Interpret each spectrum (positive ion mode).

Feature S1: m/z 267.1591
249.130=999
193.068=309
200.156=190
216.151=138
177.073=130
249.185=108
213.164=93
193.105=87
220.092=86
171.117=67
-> Ion formula probably C15H23O4+. Some main peaks are unassigned, so the spectrum may be mixed. tR 455 s.

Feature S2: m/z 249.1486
112.076=999
113.079=976
173.082=774
249.150=678 "precursor"
231.138=545 "C15H19O2+"
189.127=428 "C13H17O+"
145.101=341 "C11H13+"
172.079=327
107.086=267 "C8H11+"
149.096=245 "C10H13O+"
-> Likely formula C15H20O3 ([M+H]+, ion C15H21O3+). tR 455 s.

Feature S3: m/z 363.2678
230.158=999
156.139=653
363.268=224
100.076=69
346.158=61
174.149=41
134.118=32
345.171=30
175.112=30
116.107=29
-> Small ions: 156.139 C9H18NO+, 100.076 C5H10NO+. tR 455 s.

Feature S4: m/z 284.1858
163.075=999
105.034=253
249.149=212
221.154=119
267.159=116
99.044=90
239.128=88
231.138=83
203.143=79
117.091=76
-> Likely formula C15H22O4 ([M+NH4]+, ion C15H26NO4+). Some main peaks are unassigned, so the spectrum may be mixed. tR 458 s.

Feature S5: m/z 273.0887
175.016=999 "C6H8O4P+"
215.047=949 "C9H12O4P+"
187.016=485 "C7H8O4P+"
163.075=352 "C10H11O2+"
99.081=217 "C6H11O+"
191.107=159 "C12H15O2+"
117.070=90 "C9H9+"
255.138=78
173.096=63 "C12H13O+"
215.106=60
-> Ion formula probably C12H18O5P+. This scan alone may not settle the call. tR 460 s.

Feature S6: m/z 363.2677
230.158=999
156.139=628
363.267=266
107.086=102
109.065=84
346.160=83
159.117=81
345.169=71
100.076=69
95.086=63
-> Small ions: 159.117 C12H15+, 156.139 C9H18NO+, 109.065 C7H9O+, 107.086 C8H11+, 100.076 C5H10NO+, 95.086 C7H11+. tR 461 s.

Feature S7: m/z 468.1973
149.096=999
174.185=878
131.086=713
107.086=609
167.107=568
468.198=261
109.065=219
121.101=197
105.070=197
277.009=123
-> Small ions: 174.185 C10H24NO+, 167.107 C10H15O2+, 149.096 C10H13O+, 131.086 C10H11+, 109.065 C7H9O+, 107.086 C8H11+, 105.070 C8H9+. Ranked ion formulas (unconfirmed): C21H30N3O9+, score 0.24. tR 467 s.

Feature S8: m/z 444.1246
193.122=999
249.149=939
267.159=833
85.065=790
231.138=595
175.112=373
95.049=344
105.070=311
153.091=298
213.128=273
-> Small ions: 153.091 C9H13O2+, 105.070 C8H9+, 95.049 C6H7O+, 85.065 C5H9O+. tR 467 s.

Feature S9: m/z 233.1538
215.107=999
233.154=377 "precursor"
169.101=253 "C13H13+"
173.096=219 "C12H13O+"
215.141=200
145.101=179 "C11H13+"
187.112=160 "C13H15O+"
175.112=149 "C12H15O+"
173.133=144 "C13H17+"
191.143=123 "C13H19O+"
-> The ion is C15H21O2+. tR 471 s.

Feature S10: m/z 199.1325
199.133=999 "precursor"
109.101=296 "C8H13+"
95.049=112 "C6H7O+"
181.086=102
135.081=93 "C9H11O+"
93.070=79 "C7H9+"
111.080=61 "C7H11O+"
139.076=57 "C8H11O2+"
163.076=54
107.086=51 "C8H11+"
-> Likely formula C11H18O3 ([M+H]+, ion C11H19O3+). tR 476 s.

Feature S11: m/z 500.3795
117.091=999 "C6H13O2+"
175.133=440 "C9H19O3+"
291.178=180
233.175=179 "C12H25O4+"
115.076=175 "C6H11O2+"
309.189=117
217.105=90
192.139=76 "C12H18NO+"
483.354=68 "C24H51O9+"
99.080=61 "C6H11O+"
-> [M+NH4]+ of C24H50O9, probably PPG (8), CC(O)COC(C)COC(C)COC(C)COC(C)COC(C)COC(C)COC(C)CO. Class: Organooxygen compounds. tR 478 s.
Structure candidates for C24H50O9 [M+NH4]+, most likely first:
PPG (8), CC(O)COC(C)COC(C)COC(C)COC(C)COC(C)COC(C)COC(C)CO (0.74)
OCCCOCCCOCCCOCCCOCCCOCCCOCCCOCCCO (0.05)
CC(O)COC(C)COC(C)COC(C)COCC(C)OCC(C)OCC(C)OCC(C)O (0.04)
something else (0.17)

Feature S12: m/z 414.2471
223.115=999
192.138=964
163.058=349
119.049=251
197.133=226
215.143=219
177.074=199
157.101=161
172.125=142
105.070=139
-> Small ions: 157.101 C12H13+, 105.070 C8H9+. Ranked ion formulas (unconfirmed): C25H36NO2S+, score 0.41. tR 483 s.

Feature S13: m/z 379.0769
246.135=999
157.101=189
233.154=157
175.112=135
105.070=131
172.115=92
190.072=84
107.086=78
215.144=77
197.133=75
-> Small ions: 157.101 C12H13+, 107.086 C8H11+, 105.070 C8H9+. tR 484 s.

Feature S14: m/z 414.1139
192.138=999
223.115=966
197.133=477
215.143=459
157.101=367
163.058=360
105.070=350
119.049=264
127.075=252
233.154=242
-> Small ions: 157.101 C12H13+, 127.075 C7H11O2+, 105.070 C8H9+. Ranked ion formulas (unconfirmed): C19H25ClNO5S+, score 0.13. tR 484 s.

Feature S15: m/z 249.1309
200.156=999 "C15H20+•"
177.073=401 "C11H13S+"
249.131=294 "precursor"
171.117=224 "C13H15+"
185.133=205 "C14H17+"
193.068=167 "C11H13OS+"
205.105=127 "C13H17S+"
231.139=106
145.101=89 "C11H13+"
189.128=85 "C13H17O+"
-> Ion formula probably C15H21OS+. tR 485 s.

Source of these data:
Source given for the study: environmental samples
Mass spectrometer: Q Exactive
Study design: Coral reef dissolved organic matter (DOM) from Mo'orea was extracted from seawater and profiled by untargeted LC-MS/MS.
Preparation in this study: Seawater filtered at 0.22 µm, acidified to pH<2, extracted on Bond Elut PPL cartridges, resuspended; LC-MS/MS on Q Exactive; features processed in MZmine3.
Material: seawater DOM (PPL extract)
Setting: coral reef, Mo'orea
Method: Q Exactive LC-MS/MS, PPL extract
Dataset: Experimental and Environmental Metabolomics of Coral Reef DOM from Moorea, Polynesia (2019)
